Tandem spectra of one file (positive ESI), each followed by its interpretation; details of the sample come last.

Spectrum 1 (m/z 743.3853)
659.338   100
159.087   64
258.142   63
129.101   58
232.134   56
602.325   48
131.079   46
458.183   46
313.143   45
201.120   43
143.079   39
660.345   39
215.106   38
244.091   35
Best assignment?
Not annotated. RT = 2.8 min

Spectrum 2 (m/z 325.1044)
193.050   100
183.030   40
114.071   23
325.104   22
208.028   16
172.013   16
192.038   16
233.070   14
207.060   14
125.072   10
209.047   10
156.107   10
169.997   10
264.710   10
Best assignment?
Best ion formula, uncertain: C17H18NaO5+. Estimated probability 0.54. RT = 3.0 min.
Peak assignments: m/z 325.104 C17H18NaO5+ (precursor); m/z 193.050 C10H9O4+; m/z 192.038 C8H9NaO4+•; m/z 183.030 C8H7O5+; m/z 172.013 C8H5NaO3+•

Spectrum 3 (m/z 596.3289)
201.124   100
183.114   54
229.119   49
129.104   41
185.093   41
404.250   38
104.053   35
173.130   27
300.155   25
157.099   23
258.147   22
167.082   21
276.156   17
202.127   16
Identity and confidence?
Not annotated. RT = 2.8 min

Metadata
Sample origin: Homo sapiens
Acquired on: maXis
Method: organic extract, maXis
Material: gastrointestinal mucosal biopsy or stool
Project: Human dataset
MassIVE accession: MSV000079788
